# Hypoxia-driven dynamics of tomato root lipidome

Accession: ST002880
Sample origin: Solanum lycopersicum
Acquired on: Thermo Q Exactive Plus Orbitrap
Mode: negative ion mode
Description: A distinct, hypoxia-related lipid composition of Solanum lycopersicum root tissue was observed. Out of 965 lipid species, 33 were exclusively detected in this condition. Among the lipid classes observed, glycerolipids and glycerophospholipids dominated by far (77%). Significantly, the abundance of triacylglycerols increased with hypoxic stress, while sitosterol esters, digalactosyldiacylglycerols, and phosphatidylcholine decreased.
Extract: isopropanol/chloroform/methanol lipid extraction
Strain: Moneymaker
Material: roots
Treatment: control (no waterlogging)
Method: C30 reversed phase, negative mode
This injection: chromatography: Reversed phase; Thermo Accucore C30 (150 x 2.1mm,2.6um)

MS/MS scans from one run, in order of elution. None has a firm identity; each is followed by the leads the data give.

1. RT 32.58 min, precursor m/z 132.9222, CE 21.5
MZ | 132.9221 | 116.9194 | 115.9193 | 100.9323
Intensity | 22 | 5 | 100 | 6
Likely inorganic or metal-containing ion. This scan alone may not settle the call. Estimated probability 0.78.

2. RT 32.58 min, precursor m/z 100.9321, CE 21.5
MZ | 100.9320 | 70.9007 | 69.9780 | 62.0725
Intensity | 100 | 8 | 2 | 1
Likely inorganic or metal-containing ion. This scan alone may not settle the call. Estimated probability 0.78.

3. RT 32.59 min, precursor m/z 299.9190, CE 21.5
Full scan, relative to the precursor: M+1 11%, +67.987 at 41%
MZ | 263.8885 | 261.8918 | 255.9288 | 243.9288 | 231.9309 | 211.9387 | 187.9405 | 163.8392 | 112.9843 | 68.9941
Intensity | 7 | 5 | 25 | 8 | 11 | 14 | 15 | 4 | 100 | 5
Likely inorganic or metal-containing ion. Estimated probability 0.80.

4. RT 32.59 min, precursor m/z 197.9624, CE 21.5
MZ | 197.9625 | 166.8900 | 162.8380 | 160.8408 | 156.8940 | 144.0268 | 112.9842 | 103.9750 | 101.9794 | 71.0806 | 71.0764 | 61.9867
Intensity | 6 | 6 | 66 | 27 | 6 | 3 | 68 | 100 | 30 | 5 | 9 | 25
Likely inorganic or metal-containing ion. Estimated probability 0.80. The spectrum may be mixed.

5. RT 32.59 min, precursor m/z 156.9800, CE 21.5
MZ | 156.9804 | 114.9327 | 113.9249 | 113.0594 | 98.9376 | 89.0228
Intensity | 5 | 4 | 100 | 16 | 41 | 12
Likely inorganic or metal-containing ion. Estimated probability 0.80.

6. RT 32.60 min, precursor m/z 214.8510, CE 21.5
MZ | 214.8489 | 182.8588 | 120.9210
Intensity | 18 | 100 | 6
Likely inorganic or metal-containing ion. This scan alone may not settle the call. Estimated probability 0.78. The spectrum may be mixed.

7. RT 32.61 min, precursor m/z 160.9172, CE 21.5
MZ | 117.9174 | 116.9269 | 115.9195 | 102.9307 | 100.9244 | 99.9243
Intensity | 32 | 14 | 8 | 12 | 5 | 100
Likely inorganic or metal-containing ion. Estimated probability 0.80. The spectrum may be mixed.

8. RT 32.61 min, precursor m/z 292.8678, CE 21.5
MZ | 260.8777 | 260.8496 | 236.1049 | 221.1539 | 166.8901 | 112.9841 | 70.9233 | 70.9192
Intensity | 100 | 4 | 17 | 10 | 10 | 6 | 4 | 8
Likely inorganic or metal-containing ion. Estimated probability 0.80.

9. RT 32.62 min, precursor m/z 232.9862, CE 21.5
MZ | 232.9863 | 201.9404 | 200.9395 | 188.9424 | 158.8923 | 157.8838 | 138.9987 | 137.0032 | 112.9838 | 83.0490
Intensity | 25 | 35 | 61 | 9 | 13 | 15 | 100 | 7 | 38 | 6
Likely inorganic or metal-containing ion. This scan alone may not settle the call. Estimated probability 0.78. The spectrum may be mixed.

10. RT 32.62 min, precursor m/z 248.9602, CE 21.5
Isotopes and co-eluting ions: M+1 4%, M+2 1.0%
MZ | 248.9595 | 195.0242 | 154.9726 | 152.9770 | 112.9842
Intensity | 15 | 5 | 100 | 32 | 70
Likely inorganic or metal-containing ion. Estimated probability 0.80.

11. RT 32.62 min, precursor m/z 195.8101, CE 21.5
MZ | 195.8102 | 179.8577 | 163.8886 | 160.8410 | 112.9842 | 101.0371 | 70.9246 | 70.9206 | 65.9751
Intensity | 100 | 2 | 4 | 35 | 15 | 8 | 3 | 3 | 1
Likely inorganic or metal-containing ion. Estimated probability 0.80.

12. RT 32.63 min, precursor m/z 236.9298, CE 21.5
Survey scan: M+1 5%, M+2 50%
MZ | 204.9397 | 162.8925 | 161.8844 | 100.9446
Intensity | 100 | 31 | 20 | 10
Likely inorganic or metal-containing ion. Estimated probability 0.80.

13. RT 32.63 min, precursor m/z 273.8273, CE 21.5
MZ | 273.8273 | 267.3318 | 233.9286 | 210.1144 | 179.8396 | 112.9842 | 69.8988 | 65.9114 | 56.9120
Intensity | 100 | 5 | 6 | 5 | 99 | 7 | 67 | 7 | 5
Likely inorganic or metal-containing ion. Estimated probability 0.80.

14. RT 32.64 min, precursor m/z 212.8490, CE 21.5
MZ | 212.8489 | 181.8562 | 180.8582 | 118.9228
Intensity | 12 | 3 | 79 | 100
Likely inorganic or metal-containing ion. Estimated probability 0.80. The spectrum may be mixed.

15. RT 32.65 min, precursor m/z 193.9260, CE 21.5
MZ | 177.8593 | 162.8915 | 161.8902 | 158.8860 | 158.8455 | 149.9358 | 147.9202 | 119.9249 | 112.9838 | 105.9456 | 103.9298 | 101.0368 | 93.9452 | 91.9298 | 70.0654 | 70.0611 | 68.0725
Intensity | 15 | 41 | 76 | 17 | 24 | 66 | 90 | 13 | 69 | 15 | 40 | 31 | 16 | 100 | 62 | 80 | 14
Likely inorganic or metal-containing ion. Estimated probability 0.80. The spectrum may be mixed.

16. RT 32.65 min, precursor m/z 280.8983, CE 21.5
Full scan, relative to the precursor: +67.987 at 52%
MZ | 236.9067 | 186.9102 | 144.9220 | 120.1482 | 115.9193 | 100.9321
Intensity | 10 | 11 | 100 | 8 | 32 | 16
Likely inorganic or metal-containing ion. Estimated probability 0.80.

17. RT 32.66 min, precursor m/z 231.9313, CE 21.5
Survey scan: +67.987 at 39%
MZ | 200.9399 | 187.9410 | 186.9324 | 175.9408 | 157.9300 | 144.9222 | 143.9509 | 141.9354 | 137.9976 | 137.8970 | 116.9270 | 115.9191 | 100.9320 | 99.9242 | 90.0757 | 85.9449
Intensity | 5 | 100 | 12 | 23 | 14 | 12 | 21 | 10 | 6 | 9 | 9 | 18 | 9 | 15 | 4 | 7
Likely inorganic or metal-containing ion. Estimated probability 0.80.

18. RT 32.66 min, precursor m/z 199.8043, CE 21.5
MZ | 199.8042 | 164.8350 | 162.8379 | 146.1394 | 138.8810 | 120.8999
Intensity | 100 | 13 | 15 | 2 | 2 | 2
Likely inorganic or metal-containing ion. This scan alone may not settle the call. Estimated probability 0.78.

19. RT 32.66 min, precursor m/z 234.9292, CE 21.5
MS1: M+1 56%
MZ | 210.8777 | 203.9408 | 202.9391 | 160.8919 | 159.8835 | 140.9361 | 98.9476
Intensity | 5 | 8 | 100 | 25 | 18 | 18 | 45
Likely inorganic or metal-containing ion. Estimated probability 0.80.

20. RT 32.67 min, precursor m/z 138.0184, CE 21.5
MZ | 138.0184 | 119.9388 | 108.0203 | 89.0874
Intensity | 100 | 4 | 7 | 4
Likely inorganic or metal-containing ion. This scan alone may not settle the call. Estimated probability 0.78.

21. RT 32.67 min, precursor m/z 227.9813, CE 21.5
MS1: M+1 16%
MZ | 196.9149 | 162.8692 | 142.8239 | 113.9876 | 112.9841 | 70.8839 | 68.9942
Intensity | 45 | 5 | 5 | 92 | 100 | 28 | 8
Likely inorganic or metal-containing ion. Estimated probability 0.80.

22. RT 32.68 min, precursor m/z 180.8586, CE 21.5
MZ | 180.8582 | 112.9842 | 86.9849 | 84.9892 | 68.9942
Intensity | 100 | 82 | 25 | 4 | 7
Likely inorganic or metal-containing ion. Estimated probability 0.80. The spectrum may be mixed.
